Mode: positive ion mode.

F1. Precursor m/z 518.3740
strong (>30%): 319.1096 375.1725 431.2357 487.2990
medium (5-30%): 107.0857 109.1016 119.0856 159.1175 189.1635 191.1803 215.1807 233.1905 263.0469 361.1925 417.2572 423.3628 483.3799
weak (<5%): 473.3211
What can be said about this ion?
Low-mass fragments fit 159.1175 C12H15+, 119.0856 C9H11+, 109.1016 C8H13+, 107.0857 C8H11+. Elutes at 6.0 min.

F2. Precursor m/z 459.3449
strong (>30%): 83.0858 [C6H11+] 215.1436 [C15H19O+] 423.3260 [C29H43O2+] 441.3362 [C29H45O3+]
medium (5-30%): 81.0702 [C6H9+] 93.0699 [C7H9+] 95.0856 [C7H11+] 97.1014 [C7H13+] 107.0857 [C8H11+] 109.1011 [C8H13+] 145.1012 [C11H13+] 197.1323 [C15H17+] 199.1486 [C15H19+] 211.1483 [C16H19+] 225.1643 [C17H21+] 285.1853 [C19H25O2+] 363.3058 [C27H39+] 405.3127
Which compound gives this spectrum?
Best ion formula, uncertain: C29H47O4+. A better scan would help confirm this. Confidence 0.70. Elutes at 5.5 min.

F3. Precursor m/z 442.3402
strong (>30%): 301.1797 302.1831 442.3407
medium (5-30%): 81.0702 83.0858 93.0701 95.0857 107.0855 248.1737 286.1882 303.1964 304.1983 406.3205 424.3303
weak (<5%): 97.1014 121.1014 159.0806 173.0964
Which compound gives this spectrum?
Losses from the precursor: H2O to 424.3303. Low-mass fragments fit 121.1014 C9H13+, 107.0855 C8H11+, 97.1014 C7H13+, 95.0857 C7H11+, 93.0701 C7H9+, 83.0858 C6H11+, 81.0702 C6H9+. Elutes at 5.5 min.

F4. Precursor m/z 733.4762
strong (>30%): 81.0701 [C6H9+] 95.0855 [C7H11+] 134.9818 [CH5NaO4P+] 576.5081 604.5378 621.4846
medium (5-30%): 83.0858 [C6H11+] 93.0699 [C7H9+] 96.0890 97.1015 [C7H13+] 107.0854 [C8H11+] 109.1013 [C8H13+] 121.1015 [C9H13+] 169.0265 184.0741 453.2380 [C22H39NaO6P+] 599.5026 733.4803 [C40H71NaO8P+ precursor]
What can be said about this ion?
Ion C40H71NaO8P+, likely [M+Na]+ of C40H71O8P; structure open. Confidence 0.72. Elutes at 5.6 min.
Ranked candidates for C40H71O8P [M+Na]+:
- CCCCCC=CCC=CCCCCCCCC(=O)OCC(COP(=O)(O)OC)OC(=O)CCCCCCCC=CCC=CCCCCC (30%)
- CCC=CCC=CCC=CCCCCCCCCCC(=O)OC(COC(=O)CCCCCCCC=CCCCCCC)COP(=O)(O)OC (4%)
- not listed (66%)

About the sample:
Organism or sample type: Cucumis melo
Acquired on: Q Exactive
Study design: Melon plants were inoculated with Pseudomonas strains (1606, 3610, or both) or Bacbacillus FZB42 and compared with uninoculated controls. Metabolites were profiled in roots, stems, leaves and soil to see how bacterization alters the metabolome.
Material: root
Treatment: Bacillus FZB42
Dataset: bacterized plants
